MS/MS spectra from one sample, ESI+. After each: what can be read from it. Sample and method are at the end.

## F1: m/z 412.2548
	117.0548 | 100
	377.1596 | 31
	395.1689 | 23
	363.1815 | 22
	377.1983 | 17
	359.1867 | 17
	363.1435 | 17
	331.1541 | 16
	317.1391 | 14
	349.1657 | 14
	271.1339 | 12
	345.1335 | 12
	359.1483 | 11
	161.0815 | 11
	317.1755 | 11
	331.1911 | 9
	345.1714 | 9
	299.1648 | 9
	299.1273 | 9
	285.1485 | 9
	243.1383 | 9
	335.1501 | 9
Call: Ion C18H38NO9+, likely [M+NH4]+ of C18H34O9; structure open. Some main peaks are unassigned, so the spectrum may be mixed. RT = 7.0 min

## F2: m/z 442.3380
	117.0912 | 100 "C6H13O2+"
	175.1331 | 45 "C9H19O3+"
	233.1750 | 16 "C12H25O4+"
	425.3113 | 13 "C21H45O8+ (loss of NH3)"
	115.0755 | 10 "C6H11O2+"
	407.1645 | 9
	131.0703 | 7 "C6H11O3+"
	251.1859 | 5 "C12H27O5+ (loss of C9H21NO3)"
	347.1491 | 5
	375.1403 | 5
	407.2096 | 4
	393.1500 | 4
	99.0804 | 4 "C6H11O+"
Call: [M+NH4]+ of C21H44O8, probably PPG (7), CC(O)COC(C)COC(C)COC(C)COC(C)COC(C)COC(C)CO. Likely class: Organooxygen compounds. (p = 0.72). RT = 7.0 min.
Structure candidates for C21H44O8 [M+NH4]+, most likely first: PPG (7), CC(O)COC(C)COC(C)COC(C)COC(C)COC(C)COC(C)CO, p=0.72 | CC(O)COCC(C)OCC(C)OCC(C)OCC(C)OCC(C)OCC(C)O, p=0.04 | not listed, p=0.24

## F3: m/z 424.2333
	407.1664 | 100
	389.2025 | 95
	389.1526 | 93
	343.1547 | 56 "C20H23O5+ (loss of C2H11NO2)"
	329.1382 | 51 "C19H21O5+ (loss of C3H13NO2)"
	315.1595 | 50 "C19H23O4+ (loss of C3H11NO3)"
	96.0809 | 46
	371.1862 | 44 "C22H27O5+ (loss of 2 H2O + NH3)"
	95.0492 | 44 "C6H7O+"
	347.1492 | 42 "C19H23O6+ (loss of C3H11NO)"
	361.1628 | 42
	343.1918 | 40 "C21H27O4+ (loss of CH7NO3)"
	375.1443 | 40
	371.1477 | 39
	424.2387 | 36 "C22H34NO7+ precursor"
	301.1440 | 35
	311.1278 | 35 "C19H19O4+ (loss of C3H15NO3)"
	97.0651 | 34 "C6H9O+"
	145.1014 | 33 "C11H13+"
	109.0652 | 32 "C7H9O+"
	325.1794 | 31 "C21H25O3+ (loss of CH9NO4)"
	79.0546 | 31 "C6H7+"
Call: Composition C22H34NO7+; not identified further. (p = 0.99). RT = 7.0 min

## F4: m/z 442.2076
	117.0912 | 100 "C6H13O2+"
	175.1332 | 42 "C9H19O3+"
	233.1750 | 16 "C12H25O4+"
	425.3115 | 12
	117.0548 | 11 "C5H9O3+"
	115.0756 | 10 "C6H11O2+"
	131.0706 | 10 "C6H11O3+"
	127.0755 | 8 "C7H11O2+"
	99.0443 | 7 "C5H7O2+"
	407.1656 | 6
	251.1856 | 5 "C12H27O5+ (loss of C9H5NO4)"
	99.0807 | 5 "C6H11O+"
	89.0600 | 4 "C4H9O2+"
	389.2010 | 4
Call: Tentative composition C21H32NO9+. (p = 0.77). RT = 7.0 min

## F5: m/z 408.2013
	281.2224 | 100
	331.1545 | 99 "C19H23O5+ (loss of C2H7NO2)"
	271.1337 | 85 "C17H19O3+ (loss of C4H11NO4)"
	313.1432 | 76 "C19H21O4+ (loss of C2H9NO3)"
	173.0964 | 64 "C12H13O+"
	377.1606 | 64 "C20H25O7+ (loss of CH5N)"
	243.1387 | 62 "C16H19O2+ (loss of C5H11NO5)"
	285.1493 | 62 "C18H21O3+ (loss of C3H9NO4)"
	109.0650 | 62 "C7H9O+"
	135.0809 | 61 "C9H11O+"
	105.0701 | 61 "C8H9+"
	373.1651 | 61 "C21H25O6+ (loss of H2O + NH3)"
	391.1757 | 60 "C21H27O7+ (loss of NH3)"
	345.1700 | 58 "C20H25O5+ (loss of CH5NO2)"
	217.1227 | 58 "C14H17O2+ (loss of C7H13NO5)"
	299.1279 | 58 "C18H19O4+ (loss of C3H11NO3)"
	201.0920 | 54 "C13H13O2+"
	199.1122 | 54 "C14H15O+"
	215.1079 | 54 "C14H15O2+ (loss of C7H15NO5)"
	119.0857 | 53 "C9H11+"
	317.1368 | 50
	187.1121 | 49 "C13H15O+"
Call: Tentative composition C21H30NO7+. (p = 0.66). RT = 7.1 min

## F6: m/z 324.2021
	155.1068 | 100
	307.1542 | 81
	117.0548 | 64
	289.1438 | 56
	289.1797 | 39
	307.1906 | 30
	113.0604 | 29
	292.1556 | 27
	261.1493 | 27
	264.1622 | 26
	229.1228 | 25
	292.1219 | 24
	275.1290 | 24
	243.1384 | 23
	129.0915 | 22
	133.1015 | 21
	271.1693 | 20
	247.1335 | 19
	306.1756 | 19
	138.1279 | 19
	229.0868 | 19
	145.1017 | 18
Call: Composition C14H30NO7+; not identified further. This scan alone may not settle the call. Some main peaks are unassigned, so the spectrum may be mixed. RT = 7.1 min

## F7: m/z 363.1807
	363.1803 | 100 "C20H27O6+ precursor"
	345.1703 | 44 "C20H25O5+ (loss of H2O)"
	188.9233 | 40
	299.1642 | 31 "C19H23O3+ (loss of CH2O2 + H2O)"
	327.1588 | 24 "C20H23O4+ (loss of 2 H2O)"
	317.1761 | 24 "C19H25O4+ (loss of CH2O2)"
	285.1485 | 22 "C18H21O3+ (loss of C2H6O3)"
	271.1678 | 20
	171.1168 | 20 "C13H15+ (loss of C7H12O6)"
	157.1012 | 18 "C12H13+"
	271.1335 | 17 "C17H19O3+ (loss of C3H8O3)"
	257.1534 | 17 "C17H21O2+ (loss of C3H6O4)"
	313.1429 | 16 "C19H21O4+ (loss of CH6O2)"
	197.1330 | 16 "C15H17+ (loss of C5H10O6)"
	109.0649 | 16 "C7H9O+"
	135.0804 | 16 "C9H11O+"
	145.1015 | 16 "C11H13+"
	95.0857 | 16 "C7H11+"
	161.0962 | 15 "C11H13O+"
	267.1380 | 15 "C18H19O2+ (loss of C2H8O4)"
	183.1172 | 15 "C14H15+ (loss of C6H12O6)"
	303.1599 | 15 "C18H23O4+ (loss of C2H4O2)"
Call: Ion C20H27O6+, likely [M+H]+ of C20H26O6; structure open. (p = 0.83). RT = 7.2 min

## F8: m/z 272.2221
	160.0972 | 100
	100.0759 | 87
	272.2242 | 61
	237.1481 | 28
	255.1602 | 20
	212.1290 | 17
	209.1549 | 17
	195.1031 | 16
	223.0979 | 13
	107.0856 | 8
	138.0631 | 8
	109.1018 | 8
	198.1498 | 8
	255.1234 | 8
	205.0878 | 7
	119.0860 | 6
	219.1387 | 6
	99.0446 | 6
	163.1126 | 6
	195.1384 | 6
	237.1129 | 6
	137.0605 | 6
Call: Candidate ion formulas, none certain: C15H30NO3+ (score 0.52, explains 46%). Top candidate: [M+H]+ of C15H29NO3. Assuming C15H30NO3+: fragments: 209.1549 C13H21O2+, 198.1498 C11H20NO2+, 195.1384 C12H19O2+, 160.0972 C7H14NO3+, 137.0605 C8H9O2+, 119.0860 C9H11+, 109.1018 C8H13+, 107.0856 C8H11+, 100.0759 C5H10NO+, 99.0446 C5H7O2+. RT = 7.2 min

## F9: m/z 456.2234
	131.0705 | 100 "C6H11O3+"
	421.1832 | 56
	99.0442 | 55 "C5H7O2+"
	101.0600 | 41 "C5H9O2+"
	389.1571 | 38
	343.1553 | 37 "C20H23O5+ (loss of C2H11NO4)"
	89.0599 | 35 "C4H9O2+"
	315.1595 | 35 "C19H23O4+ (loss of C3H11NO5)"
	407.1706 | 34 "C21H27O8+ (loss of CH7NO)"
	203.1073 | 32 "C13H15O2+"
	361.1656 | 32 "C20H25O6+ (loss of C2H9NO3)"
	403.1750 | 30 "C22H27O7+ (loss of 2 H2O + NH3)"
	347.1494 | 30 "C19H23O6+ (loss of C3H11NO3)"
	371.1485 | 29 "C21H23O6+ (loss of CH11NO3)"
	403.2146 | 29
	103.0392 | 26 "C4H7O3+"
	365.1596 | 26 "C19H25O7+ (loss of C3H9NO2)"
	375.1800 | 26 "C21H27O6+ (loss of CH7NO3)"
	393.1932 | 25
	207.0666 | 25
	329.1393 | 25 "C19H21O5+ (loss of C3H13NO4)"
	107.0858 | 25 "C8H11+"
Call: Tentative composition C22H34NO9+. (p = 0.88). RT = 7.2 min

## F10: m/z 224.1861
	103.0755 | 100 "C5H11O2+ (loss of C5H15NO2)"
	207.1383 | 43
	87.0443 | 40 "C4H7O2+ (loss of C6H19NO2)"
	189.1278 | 20
	160.1335 | 13 "C8H18NO2+ (loss of C2H8O2)"
	109.1013 | 12 "C8H13+ (loss of C2H13NO4)"
	119.0705 | 12 "C5H11O3+ (loss of C5H15NO)"
	86.0602 | 11
	141.9590 | 8
	151.0759 | 8
	165.1279 | 8
	101.0963 | 7 "C6H13O+ (loss of C4H13NO3)"
	139.1121 | 6 "C9H15O+ (loss of CH11NO3)"
	159.9694 | 5
	147.1177 | 5
	147.0808 | 5
	113.9638 | 4
	179.1436 | 4
Call: Tentative composition C10H26NO4+. (p = 0.70). RT = 7.2 min.
Structure candidates for C10H22O4 [M+NH4]+, most likely first: 1-[2-(2,2-dimethoxyethoxy)ethoxy]butane, CCCCOCCOCC(OC)OC, p=0.18 | not listed, p=0.82

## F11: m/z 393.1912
	393.1912 | 100 "C21H29O7+ precursor"
	375.1788 | 39
	357.1663 | 27
	93.0699 | 25 "C7H9+"
	255.1394 | 24 "C17H19O2+ (loss of C4H10O5)"
	269.1544 | 23 "C18H21O2+ (loss of C3H8O5)"
	157.1017 | 22 "C12H13+"
	119.0859 | 22 "C9H11+"
	361.1644 | 21 "C20H25O6+ (loss of CH4O)"
	213.1281 | 20 "C15H17O+ (loss of C6H12O6)"
	109.0649 | 20 "C7H9O+"
	173.0966 | 20 "C12H13O+"
	315.1587 | 20 "C19H23O4+ (loss of C2H6O3)"
	133.1014 | 20 "C10H13+"
	241.1231 | 19 "C16H17O2+ (loss of C5H12O5)"
	297.1492 | 18 "C19H21O3+ (loss of C2H8O4)"
	185.0966 | 18 "C13H13O+"
	343.1561 | 18
	145.1017 | 17 "C11H13+"
	95.0493 | 17 "C6H7O+"
	159.1174 | 17 "C12H15+"
	227.1437 | 16 "C16H19O+ (loss of C5H10O6)"
Call: Ion C21H29O7+, likely [M+H]+ of C21H28O7; structure open. (p = 0.83). RT = 7.2 min.
Structure candidates for C21H28O7 [M+H]+, most likely first: Picrasin G, COC1=C(C)C2(O)CC(=O)OC3CC4C(C)CC(O)C(=O)C4(C)C(C1=O)C32C, p=0.07 | COC1C(=O)C=C(C)C2CC3OC(=O)CC4C(C)C(O)C5(O)OCC34C5C21C, p=0.05 | Nothospondin, COC1=C(C)C2CC(=O)OC3CC4C(C)C(O)C(O)C(=O)C4(C)C(C1=O)C32C, p=0.03 | not listed, p=0.85

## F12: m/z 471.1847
	471.1823 | 100 "C20H32NaO11+ precursor"
	281.0994 | 36 "C12H18NaO6+ (loss of C8H14O5)"
	195.0632 | 23 "C8H12NaO4+"
	299.1107 | 22 "C12H20NaO7+ (loss of C8H12O4)"
	367.1375 | 16 "C16H24NaO8+ (loss of C4H8O3)"
	213.0738 | 15 "C8H14NaO5+"
	385.1466 | 13 "C16H26NaO9+ (loss of C4H6O2)"
	307.2373 | 8
	171.0657 | 8 "C8H11O4+"
	149.0234 | 4 "C8H5O3+"
	207.0654 | 4 "C11H11O4+"
	95.0853 | 3 "C7H11+"
	107.0853 | 3 "C8H11+"
	119.0855 | 2 "C9H11+"
	113.0230 | 2 "C5H5O3+"
	309.2533 | 2
	109.0650 | 2 "C7H9O+"
	153.0545 | 2 "C8H9O3+"
	227.0892 | 2 "C9H16NaO5+"
	95.0493 | 2 "C6H7O+"
	199.1129 | 2 "C14H15O+"
	157.1004 | 2
Call: [M+Na]+ of C20H32O11, probably CC(O)CC(=O)OC(C)CC(=O)OC(C)CC(=O)OC(C)CC(=O)OC(C)CC(=O)O. Likely class: Carboxylic acids and derivatives. (p = 0.75). RT = 7.2 min.
Structure candidates for C20H32O11 [M+Na]+, most likely first: CC(O)CC(=O)OC(C)CC(=O)OC(C)CC(=O)OC(C)CC(=O)OC(C)CC(=O)O, p=0.75 | not listed, p=0.25

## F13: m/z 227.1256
	227.1259 | 100 "C10H20NaO4+ precursor"
	100.1122 | 17
	167.0704 | 15
	123.0807 | 10 "C8H11O+ (loss of C2H9NaO3)"
	149.0963 | 10 "C10H13O+ (loss of H7NaO3)"
	109.0649 | 7 "C7H9O+ (loss of C3H11NaO3)"
	107.0856 | 7 "C8H11+ (loss of C2H9NaO4)"
	139.0755 | 7 "C8H11O2+ (loss of C2H9NaO2)"
	121.1015 | 6 "C9H13+ (loss of CH7NaO4)"
	135.0806 | 6 "C9H11O+ (loss of CH9NaO3)"
	127.0756 | 6 "C7H11O2+ (loss of C3H9NaO2)"
	177.0912 | 5
	93.0700 | 5 "C7H9+ (loss of C3H11NaO4)"
	167.1065 | 5 "C10H15O2+ (loss of H5NaO2)"
	195.1020 | 5
	209.1661 | 4
	151.1119 | 4 "C10H15O+ (loss of H5NaO3)"
	81.0701 | 4 "C6H9+ (loss of C4H11NaO4)"
	95.0857 | 3 "C7H11+ (loss of C3H9NaO4)"
	97.0650 | 3 "C6H9O+ (loss of C4H11NaO3)"
	109.1013 | 3 "C8H13+ (loss of C2H7NaO4)"
	133.1011 | 3 "C10H13+ (loss of H7NaO4)"
Call: Tentative composition C10H20NaO4+. (p = 0.64). RT = 7.3 min

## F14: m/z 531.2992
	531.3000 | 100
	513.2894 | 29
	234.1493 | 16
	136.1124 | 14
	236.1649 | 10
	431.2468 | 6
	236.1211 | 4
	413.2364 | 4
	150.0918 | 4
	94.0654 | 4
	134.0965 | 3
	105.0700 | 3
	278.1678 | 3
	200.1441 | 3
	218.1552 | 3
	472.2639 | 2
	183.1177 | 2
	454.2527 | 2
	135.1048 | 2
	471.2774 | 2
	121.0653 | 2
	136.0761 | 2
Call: Losses from the precursor: H2O to 513.2894. Fragments with one fitting formula: 150.0918 C9H12NO+, 136.1124 C9H14N+, 136.0761 C8H10NO+, 134.0965 C9H12N+, 121.0653 C8H9O+, 105.0700 C8H9+, 94.0654 C6H8N+. Candidate ion formulas, none certain: C30H44ClN2O4+ (score 0.15, explains 100%). RT = 7.3 min

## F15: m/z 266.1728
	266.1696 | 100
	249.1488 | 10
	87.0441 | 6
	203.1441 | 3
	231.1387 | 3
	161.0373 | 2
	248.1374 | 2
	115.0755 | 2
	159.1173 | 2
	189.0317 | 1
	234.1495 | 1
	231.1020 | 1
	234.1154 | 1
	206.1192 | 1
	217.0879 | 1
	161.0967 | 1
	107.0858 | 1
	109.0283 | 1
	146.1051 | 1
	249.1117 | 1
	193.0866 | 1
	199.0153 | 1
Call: Fragments with one fitting formula: 115.0755 C6H11O2+, 87.0441 C4H7O2+. RT = 7.3 min

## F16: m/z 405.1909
	405.1901 | 100 "C22H29O7+ precursor"
	387.1810 | 16 "C22H27O6+ (loss of H2O)"
	373.1278 | 12
	145.1014 | 11 "C11H13+"
	341.1747 | 11 "C21H25O4+ (loss of CH2O2 + H2O)"
	161.0965 | 11 "C11H13O+"
	109.0649 | 11 "C7H9O+"
	127.0758 | 11 "C7H11O2+"
	119.0853 | 11 "C9H11+"
	157.1014 | 11 "C12H13+"
	309.1487 | 10 "C20H21O3+ (loss of C2H8O4)"
	257.1537 | 10 "C17H21O2+ (loss of C5H8O5)"
	239.1437 | 10 "C17H19O+ (loss of C5H10O6)"
	327.1595 | 10 "C20H23O4+ (loss of C2H6O3)"
	123.0803 | 10 "C8H11O+"
	267.1396 | 10
	93.0704 | 10 "C7H9+"
	281.1531 | 10 "C19H21O2+ (loss of C3H8O5)"
	313.1802 | 10 "C20H25O3+ (loss of C2H4O4)"
	373.1672 | 9
	197.1329 | 9 "C15H17+"
	369.2072 | 9
Call: Ion C22H29O7+, likely [M+H]+ of C22H28O7; structure open. Likely class: Prenol lipids. (p = 0.83). RT = 7.4 min

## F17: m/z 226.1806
	226.1817 | 100 "C13H24NO2+ precursor"
	180.1750 | 66 "C12H22N+ (loss of CH2O2)"
	162.0076 | 37
	163.1485 | 32 "C12H19+ (loss of CH5NO2)"
	84.9600 | 27
	143.9971 | 25
	83.0858 | 19 "C6H11+ (loss of C7H13NO2)"
	81.0701 | 19 "C6H9+ (loss of C7H15NO2)"
	107.0857 | 19 "C8H11+ (loss of C5H13NO2)"
	95.0857 | 15 "C7H11+ (loss of C6H13NO2)"
	121.1015 | 14 "C9H13+ (loss of C4H11NO2)"
	97.1013 | 12 "C7H13+ (loss of C6H11NO2)"
	208.1700 | 11 "C13H22NO+ (loss of H2O)"
	181.1591 | 11 "C12H21O+ (loss of CH3NO)"
	93.0700 | 10 "C7H9+ (loss of C6H15NO2)"
	173.1328 | 9 "C13H17+ (loss of 2 H2O + NH3)"
	198.1855 | 8 "C12H24NO+ (loss of CO)"
	124.1124 | 7 "C8H14N+ (loss of C5H10O2)"
	97.0654 | 6 "C6H9O+ (loss of C7H15NO)"
	138.1283 | 6 "C9H16N+ (loss of C4H8O2)"
	161.9702 | 5
	111.0810 | 5 "C7H11O+ (loss of C6H13NO)"
Call: Tentative composition C13H24NO2+. (p = 0.80). RT = 7.4 min

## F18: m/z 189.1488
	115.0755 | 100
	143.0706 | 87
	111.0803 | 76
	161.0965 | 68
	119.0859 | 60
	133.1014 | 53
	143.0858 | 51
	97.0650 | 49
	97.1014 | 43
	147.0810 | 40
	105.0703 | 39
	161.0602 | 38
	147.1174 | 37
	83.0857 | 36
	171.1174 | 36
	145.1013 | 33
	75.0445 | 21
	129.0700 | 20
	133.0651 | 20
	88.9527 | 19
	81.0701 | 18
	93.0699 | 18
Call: Ion C10H21O3+, likely [M+H]+ of C10H20O3; structure open. RT = 7.4 min

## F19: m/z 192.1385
	192.1385 | 100 "C12H18NO+ precursor"
	119.0493 | 64 "C8H7O+ (loss of C4H11N)"
	100.0758 | 11 "C5H10NO+ (loss of C7H8)"
Call: Tentatively DEET, CCN(CC)C(=O)c1cccc(C)c1 (C12H17NO, [M+H]+). Likely class: Benzene and substituted derivatives. (p = 0.52). RT = 7.4 min.
Structure candidates for C12H17NO [M+H]+, most likely first: DEET, CCN(CC)C(=O)c1cccc(C)c1, p=0.52 | not listed, p=0.48

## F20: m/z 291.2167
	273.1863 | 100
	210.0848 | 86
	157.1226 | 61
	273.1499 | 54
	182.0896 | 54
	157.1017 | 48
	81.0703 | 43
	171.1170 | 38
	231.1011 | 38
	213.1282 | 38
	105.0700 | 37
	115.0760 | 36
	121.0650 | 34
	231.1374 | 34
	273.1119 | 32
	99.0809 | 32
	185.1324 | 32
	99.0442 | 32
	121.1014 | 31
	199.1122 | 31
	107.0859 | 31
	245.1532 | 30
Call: Tentative composition C15H31O5+. This scan alone may not settle the call. Some main peaks are unassigned, so the spectrum may be mixed. RT = 7.4 min

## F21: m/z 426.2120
	426.2115 | 100 "C21H32NO8+ precursor"
	391.1725 | 39
	99.0442 | 38 "C5H7O2+"
	377.1575 | 25
	409.1862 | 25 "C21H29O8+ (loss of NH3)"
	408.2011 | 22 "C21H30NO7+ (loss of H2O)"
	363.1822 | 19 "C20H27O6+ (loss of CH5NO2)"
	345.1700 | 19 "C20H25O5+ (loss of CH7NO3)"
	377.2008 | 18
	313.1432 | 18 "C19H21O4+ (loss of C2H11NO4)"
	331.1539 | 17 "C19H23O5+ (loss of C2H9NO3)"
	359.1488 | 17 "C20H23O6+ (loss of CH9NO2)"
	271.1337 | 16
	299.1277 | 15 "C18H19O4+ (loss of C3H13NO4)"
	317.1761 | 14 "C19H25O4+ (loss of C2H7NO4)"
	359.1879 | 14
	285.1485 | 14 "C18H21O3+ (loss of C3H11NO5)"
	373.2022 | 14
	299.1649 | 14 "C19H23O3+ (loss of C2H9NO5)"
	253.1235 | 13
	373.1642 | 13 "C21H25O6+ (loss of 2 H2O + NH3)"
	391.2137 | 13
Call: Composition C21H32NO8+; not identified further. (p = 1.00). RT = 7.4 min

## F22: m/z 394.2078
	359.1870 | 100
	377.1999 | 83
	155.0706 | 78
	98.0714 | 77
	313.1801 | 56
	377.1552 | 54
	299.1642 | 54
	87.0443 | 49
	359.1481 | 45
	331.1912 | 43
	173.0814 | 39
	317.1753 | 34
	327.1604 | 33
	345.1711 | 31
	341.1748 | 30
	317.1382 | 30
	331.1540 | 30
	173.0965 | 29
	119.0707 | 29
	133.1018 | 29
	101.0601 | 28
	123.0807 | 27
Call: Composition C17H32NO9+; not identified further. This scan alone may not settle the call. RT = 7.5 min

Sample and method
Source given for the study: environmental samples
Acquired on: Q Exactive
Study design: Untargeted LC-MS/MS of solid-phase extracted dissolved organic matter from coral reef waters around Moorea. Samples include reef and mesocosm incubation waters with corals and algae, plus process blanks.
Sample: material: reef seawater dissolved organic matter (PPL extract); extract: solid-phase extraction (PPL); setting: coral reef, Moorea
Project: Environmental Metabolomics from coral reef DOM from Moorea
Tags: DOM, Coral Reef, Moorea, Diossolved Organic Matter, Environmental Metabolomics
